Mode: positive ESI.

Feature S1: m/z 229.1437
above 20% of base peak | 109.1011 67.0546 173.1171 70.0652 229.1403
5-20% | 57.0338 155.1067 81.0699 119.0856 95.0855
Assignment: Small ions: 173.1171 C9H17O3+, 155.1067 C9H15O2+, 109.1011 C8H13+, 95.0855 C7H11+, 81.0699 C6H9+, 70.0652 C4H8N+, 67.0546 C5H7+, 57.0338 C3H5O+. No confident formula. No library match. tR 3.9 min.

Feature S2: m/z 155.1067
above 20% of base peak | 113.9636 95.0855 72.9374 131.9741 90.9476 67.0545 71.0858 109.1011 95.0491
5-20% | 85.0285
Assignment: The ion is C9H15O2+. Much of the strong signal is not assigned to this ion. tR 3.9 min.

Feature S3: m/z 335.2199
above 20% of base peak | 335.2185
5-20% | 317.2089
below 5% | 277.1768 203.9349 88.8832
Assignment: C18H32NaO4+; most likely C18H32O4 as [M+Na]+. No structure assigned. A better scan would help confirm this. tR 4.1 min.
Peaks:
  m/z 277.1768 C15H26NaO3+ (loss of C3H6O)
  m/z 317.2089 C18H30NaO3+ (loss of H2O)
  m/z 335.2185 C18H32NaO4+ (precursor)

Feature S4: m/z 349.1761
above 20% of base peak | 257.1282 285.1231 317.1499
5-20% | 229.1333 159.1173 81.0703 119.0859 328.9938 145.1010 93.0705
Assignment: C18H25N2O5+; most likely C18H24N2O5 as [M+H]+. No structure assigned. tR 4.2 min.
Peaks:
  m/z 81.0703 C6H9+
  m/z 93.0705 C7H9+
  m/z 119.0859 C9H11+
  m/z 145.1010 C11H13+
  m/z 159.1173 C12H15+
  m/z 229.1333 C14H17N2O+
  m/z 257.1282 C15H17N2O2+ (loss of C3H8O3)
  m/z 285.1231 C16H17N2O3+ (loss of C2H8O2)
  m/z 317.1499 C17H21N2O4+ (loss of CH4O)

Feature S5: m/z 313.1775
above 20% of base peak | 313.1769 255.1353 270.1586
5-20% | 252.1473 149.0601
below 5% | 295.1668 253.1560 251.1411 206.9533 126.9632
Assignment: Tentative composition C18H26NaO3+. tR 4.2 min.
Peaks:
  m/z 149.0601 C9H9O2+
  m/z 251.1411 C16H20NaO+ (loss of C2H6O2)
  m/z 252.1473 C16H21NaO+•
  m/z 253.1560 C16H22NaO+ (loss of C2H4O2)
  m/z 255.1353 C15H20NaO2+ (loss of C3H6O)
  m/z 270.1586 C16H23NaO2+•
  m/z 295.1668 C18H24NaO2+ (loss of H2O)
  m/z 313.1769 C18H26NaO3+ (precursor)

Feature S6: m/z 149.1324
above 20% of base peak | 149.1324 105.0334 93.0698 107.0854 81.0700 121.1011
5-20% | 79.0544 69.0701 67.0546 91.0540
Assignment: The ion is C11H17+. tR 4.3 min.
Peaks:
  m/z 67.0546 C5H7+ (loss of C6H10)
  m/z 69.0701 C5H9+ (loss of C6H8)
  m/z 79.0544 C6H7+ (loss of C5H10)
  m/z 81.0700 C6H9+ (loss of C5H8)
  m/z 91.0540 C7H7+ (loss of C4H10)
  m/z 93.0698 C7H9+ (loss of C4H8)
  m/z 107.0854 C8H11+ (loss of C3H6)
  m/z 121.1011 C9H13+ (loss of C2H4)
  m/z 149.1324 C11H17+ (precursor)

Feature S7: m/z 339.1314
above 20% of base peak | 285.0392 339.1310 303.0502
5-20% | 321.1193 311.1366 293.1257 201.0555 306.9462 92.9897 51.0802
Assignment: The ion is C17H20N2NaO4+. This ion alone may not settle the call. Much of the strong signal is not assigned to this ion. tR 4.3 min.

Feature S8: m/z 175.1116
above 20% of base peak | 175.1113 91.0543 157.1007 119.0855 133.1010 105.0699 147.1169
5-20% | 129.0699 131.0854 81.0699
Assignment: Precursor loses H2O to 157.1007, CO to 147.1169, C2H2O to 133.1010, C2H6O to 129.0699. Small ions: 157.1007 C12H13+, 147.1169 C11H15+, 133.1010 C10H13+, 131.0854 C10H11+, 129.0699 C10H9+, 119.0855 C9H11+, 105.0699 C8H9+, 91.0543 C7H7+, 81.0699 C6H9+. No confident formula. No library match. tR 4.3 min.

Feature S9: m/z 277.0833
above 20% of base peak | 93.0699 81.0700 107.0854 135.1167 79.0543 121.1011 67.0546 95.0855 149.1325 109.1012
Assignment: Tentative formulas, best first: C11H18O6P+ 0.69. If right, neutral C11H17O6P, [M+H]+. Under C11H18O6P+: assigned ions: 135.1167 C10H15+, 121.1011 C9H13+, 109.1012 C8H13+, 107.0854 C8H11+, 95.0855 C7H11+, 93.0699 C7H9+, 81.0700 C6H9+, 79.0543 C6H7+, 67.0546 C5H7+. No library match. tR 4.4 min.

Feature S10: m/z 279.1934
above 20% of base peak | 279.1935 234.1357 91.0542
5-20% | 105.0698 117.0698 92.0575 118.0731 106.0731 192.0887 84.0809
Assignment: The ion is C20H24N+. The selected precursor is its M+1 isotope peak. tR 4.4 min.

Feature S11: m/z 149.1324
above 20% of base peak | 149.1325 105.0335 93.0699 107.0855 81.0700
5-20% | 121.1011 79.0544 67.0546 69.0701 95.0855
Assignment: The ion is C11H17+. tR 4.7 min.
Peaks:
  m/z 67.0546 C5H7+ (loss of C6H10)
  m/z 69.0701 C5H9+ (loss of C6H8)
  m/z 79.0544 C6H7+ (loss of C5H10)
  m/z 81.0700 C6H9+ (loss of C5H8)
  m/z 93.0699 C7H9+ (loss of C4H8)
  m/z 95.0855 C7H11+ (loss of C4H6)
  m/z 107.0855 C8H11+ (loss of C3H6)
  m/z 121.1011 C9H13+ (loss of C2H4)
  m/z 149.1325 C11H17+ (precursor)

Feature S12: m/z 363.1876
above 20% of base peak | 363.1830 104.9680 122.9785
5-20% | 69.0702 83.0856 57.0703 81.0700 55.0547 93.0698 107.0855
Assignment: Small ions: 107.0855 C8H11+, 93.0698 C7H9+, 83.0856 C6H11+, 81.0700 C6H9+, 69.0702 C5H9+, 57.0703 C4H9+, 55.0547 C4H7+. No confident formula. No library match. tR 4.7 min.

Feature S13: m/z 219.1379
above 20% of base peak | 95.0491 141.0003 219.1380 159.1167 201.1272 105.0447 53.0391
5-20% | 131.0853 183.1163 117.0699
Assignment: The ion is C14H19O2+. A better scan would help confirm this. tR 4.7 min.
Peaks:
  m/z 53.0391 C4H5+
  m/z 95.0491 C6H7O+
  m/z 117.0699 C9H9+
  m/z 131.0853 C10H11+ (loss of C4H8O2)
  m/z 159.1167 C12H15+ (loss of C2H4O2)
  m/z 183.1163 C14H15+ (loss of 2 H2O)
  m/z 201.1272 C14H17O+ (loss of H2O)
  m/z 219.1380 C14H19O2+ (precursor)
Structure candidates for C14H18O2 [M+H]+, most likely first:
  0.07 2-(4-pentacyclo[6.4.0.02,7.03,6.09,12]dodecanyl)acetic acid, O=C(O)CC1CC2C1C1C3C4CCC4C3C21
  0.93 something else

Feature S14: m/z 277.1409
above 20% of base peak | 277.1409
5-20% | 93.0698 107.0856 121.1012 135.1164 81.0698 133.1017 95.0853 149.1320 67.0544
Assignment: C14H22NaO4+; most likely C14H22O4 as [M+Na]+. No structure assigned. tR 4.8 min.
Peaks:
  m/z 67.0544 C5H7+
  m/z 81.0698 C6H9+
  m/z 93.0698 C7H9+
  m/z 95.0853 C7H11+
  m/z 107.0856 C8H11+
  m/z 121.1012 C9H13+
  m/z 133.1017 C10H13+
  m/z 135.1164 C10H15+
  m/z 149.1320 C11H17+
  m/z 277.1409 C14H22NaO4+ (precursor)

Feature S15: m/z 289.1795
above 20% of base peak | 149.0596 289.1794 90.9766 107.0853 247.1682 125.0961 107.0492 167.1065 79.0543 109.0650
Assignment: C18H25O3+; most likely C18H24O3 as [M+H]+. No structure assigned. tR 4.8 min.
Peaks:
  m/z 79.0543 C6H7+
  m/z 107.0492 C7H7O+
  m/z 107.0853 C8H11+
  m/z 109.0650 C7H9O+
  m/z 125.0961 C8H13O+
  m/z 149.0596 C9H9O2+
  m/z 167.1065 C10H15O2+
  m/z 247.1682 C16H23O2+ (loss of C2H2O)
  m/z 289.1794 C18H25O3+ (precursor)

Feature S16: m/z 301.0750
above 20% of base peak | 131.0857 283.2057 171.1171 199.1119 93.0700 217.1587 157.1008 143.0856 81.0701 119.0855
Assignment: Tentative composition C18H15NaOP+. This ion alone may not settle the call. tR 4.8 min.

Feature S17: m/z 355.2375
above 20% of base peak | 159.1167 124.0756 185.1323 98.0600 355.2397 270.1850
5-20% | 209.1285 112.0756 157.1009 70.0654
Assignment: Tentative composition C22H31N2O2+. tR 4.9 min.
Peaks:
  m/z 70.0654 C4H8N+
  m/z 98.0600 C5H8NO+
  m/z 112.0756 C6H10NO+
  m/z 124.0756 C7H10NO+
  m/z 157.1009 C12H13+
  m/z 159.1167 C12H15+
  m/z 185.1323 C14H17+
  m/z 209.1285 C11H17N2O2+
  m/z 270.1850 C18H24NO+ (loss of C4H7NO)
  m/z 355.2397 C22H31N2O2+ (precursor)

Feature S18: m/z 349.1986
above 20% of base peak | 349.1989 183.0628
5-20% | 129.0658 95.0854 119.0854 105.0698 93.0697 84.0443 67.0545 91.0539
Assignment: Tentative composition C18H30NaO5+. A better scan would help confirm this. tR 5.0 min.
Peaks:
  m/z 67.0545 C5H7+
  m/z 91.0539 C7H7+
  m/z 93.0697 C7H9+
  m/z 95.0854 C7H11+
  m/z 105.0698 C8H9+
  m/z 119.0854 C9H11+
  m/z 183.0628 C7H12NaO4+
  m/z 349.1989 C18H30NaO5+ (precursor)

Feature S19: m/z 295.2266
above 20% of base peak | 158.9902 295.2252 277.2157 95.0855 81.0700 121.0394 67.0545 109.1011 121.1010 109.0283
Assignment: The ion is C18H31O3+. tR 5.0 min.
Peaks:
  m/z 67.0545 C5H7+
  m/z 81.0700 C6H9+
  m/z 95.0855 C7H11+
  m/z 109.0283 C6H5O2+
  m/z 109.1011 C8H13+
  m/z 121.1010 C9H13+
  m/z 277.2157 C18H29O2+ (loss of H2O)
  m/z 295.2252 C18H31O3+ (precursor)

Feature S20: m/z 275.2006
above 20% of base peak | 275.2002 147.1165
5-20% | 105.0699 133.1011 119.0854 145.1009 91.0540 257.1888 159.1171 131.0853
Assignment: Precursor loses H2O to 257.1888. Small ions: 159.1171 C12H15+, 147.1165 C11H15+, 145.1009 C11H13+, 133.1011 C10H13+, 131.0853 C10H11+, 119.0854 C9H11+, 105.0699 C8H9+, 91.0540 C7H7+. No confident formula. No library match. tR 5.0 min.

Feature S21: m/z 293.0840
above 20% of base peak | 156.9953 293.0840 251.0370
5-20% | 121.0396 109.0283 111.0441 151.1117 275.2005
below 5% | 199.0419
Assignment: Likely 4-((4-Isopropoxyphenyl)sulfonyl)phenol, CC(C)Oc1ccc(S(=O)(=O)c2ccc(O)cc2)cc1 (C15H16O4S, [M+H]+). Likely class: Benzene and substituted derivatives. tR 5.0 min.
Peaks:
  m/z 109.0283 C6H5O2+
  m/z 111.0441 C6H7O2+
  m/z 156.9953 C6H5O3S+
  m/z 199.0419 C9H11O3S+ (loss of C6H6O)
  m/z 251.0370 C12H11O4S+ (loss of C3H6)
  m/z 293.0840 C15H17O4S+ (precursor)
Structure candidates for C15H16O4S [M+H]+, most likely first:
  0.88 4-((4-Isopropoxyphenyl)sulfonyl)phenol, CC(C)Oc1ccc(S(=O)(=O)c2ccc(O)cc2)cc1
  0.12 something else

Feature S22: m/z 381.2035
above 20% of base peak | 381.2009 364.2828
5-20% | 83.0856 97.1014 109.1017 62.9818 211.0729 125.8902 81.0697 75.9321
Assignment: Small ions: 97.1014 C7H13+, 83.0856 C6H11+, 81.0697 C6H9+. No confident formula. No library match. tR 5.1 min.

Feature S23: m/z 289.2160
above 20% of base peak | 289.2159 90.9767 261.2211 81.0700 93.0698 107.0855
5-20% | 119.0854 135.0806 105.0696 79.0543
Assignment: The ion is C19H29O2+. tR 5.1 min.
Peaks:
  m/z 79.0543 C6H7+
  m/z 81.0700 C6H9+
  m/z 93.0698 C7H9+
  m/z 105.0696 C8H9+
  m/z 107.0855 C8H11+
  m/z 119.0854 C9H11+
  m/z 135.0806 C9H11O+
  m/z 261.2211 C18H29O+ (loss of CO)
  m/z 289.2159 C19H29O2+ (precursor)

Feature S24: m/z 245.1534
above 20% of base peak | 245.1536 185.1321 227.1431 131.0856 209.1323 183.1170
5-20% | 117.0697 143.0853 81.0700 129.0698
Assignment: Precursor loses H2O to 227.1431, 2 H2O to 209.1323, C2H4O2 to 185.1321. Small ions: 143.0853 C11H11+, 131.0856 C10H11+, 129.0698 C10H9+, 117.0697 C9H9+, 81.0700 C6H9+. No confident formula. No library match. tR 5.1 min.

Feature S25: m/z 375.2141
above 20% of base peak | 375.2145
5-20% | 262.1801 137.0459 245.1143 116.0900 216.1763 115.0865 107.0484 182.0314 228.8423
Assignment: Tentative composition C20H32NaO5+. A better scan would help confirm this. tR 5.1 min.

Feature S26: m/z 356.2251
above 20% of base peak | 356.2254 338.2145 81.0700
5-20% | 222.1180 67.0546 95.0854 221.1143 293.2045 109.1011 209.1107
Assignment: Tentative composition C19H34NO3S+. tR 5.2 min.
Peaks:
  m/z 67.0546 C5H7+
  m/z 81.0700 C6H9+
  m/z 95.0854 C7H11+
  m/z 109.1011 C8H13+
  m/z 338.2145 C19H32NO2S+ (loss of H2O)
  m/z 356.2254 C19H34NO3S+ (precursor)

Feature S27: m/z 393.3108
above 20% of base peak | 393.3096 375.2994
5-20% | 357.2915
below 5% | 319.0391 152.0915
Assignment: C23H41N2O3+; most likely C23H40N2O3 as [M+H]+. No structure assigned. tR 5.3 min.
Peaks:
  m/z 375.2994 C23H39N2O2+ (loss of H2O)
  m/z 393.3096 C23H41N2O3+ (precursor)

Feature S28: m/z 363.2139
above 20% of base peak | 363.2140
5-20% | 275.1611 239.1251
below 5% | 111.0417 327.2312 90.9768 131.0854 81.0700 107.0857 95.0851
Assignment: Tentative composition C19H32NaO5+. tR 5.3 min.
Peaks:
  m/z 81.0700 C6H9+
  m/z 95.0851 C7H11+
  m/z 107.0857 C8H11+
  m/z 111.0417 C4H8NaO2+
  m/z 131.0854 C10H11+
  m/z 239.1251 C11H20NaO4+
  m/z 275.1611 C15H24NaO3+ (loss of C4H8O2)
  m/z 363.2140 C19H32NaO5+ (precursor)
Structure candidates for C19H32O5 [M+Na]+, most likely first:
  0.23 CCCC(=O)OCC1(CO)CC(=CCC(C(C)C)C(C)C)C(=O)O1
  0.77 something else

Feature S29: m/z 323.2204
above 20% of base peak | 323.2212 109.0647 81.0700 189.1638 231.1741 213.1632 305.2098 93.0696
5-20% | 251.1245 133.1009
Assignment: Tentatively the lipid MG 16:4 (C19H30O4, [M+H]+). tR 5.3 min.
Peaks:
  m/z 81.0700 C6H9+
  m/z 93.0696 C7H9+
  m/z 109.0647 C7H9O+
  m/z 133.1009 C10H13+
  m/z 189.1638 C14H21+
  m/z 213.1632 C16H21+
  m/z 231.1741 C16H23O+ (loss of C3H8O3)
  m/z 323.2212 C19H31O4+ (precursor)

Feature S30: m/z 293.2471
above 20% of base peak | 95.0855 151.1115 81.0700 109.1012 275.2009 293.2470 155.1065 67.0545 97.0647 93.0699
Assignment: Tentatively the lipid FA 18:3 methyl ester (C19H32O2, [M+H]+). tR 5.3 min.
Peaks:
  m/z 67.0545 C5H7+
  m/z 81.0700 C6H9+
  m/z 93.0699 C7H9+
  m/z 95.0855 C7H11+
  m/z 97.0647 C6H9O+
  m/z 109.1012 C8H13+
  m/z 151.1115 C10H15O+
  m/z 155.1065 C9H15O2+
  m/z 293.2470 C19H33O2+ (precursor)

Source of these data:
Source given for the study: environmental samples
Instrument: Q Exactive
Sample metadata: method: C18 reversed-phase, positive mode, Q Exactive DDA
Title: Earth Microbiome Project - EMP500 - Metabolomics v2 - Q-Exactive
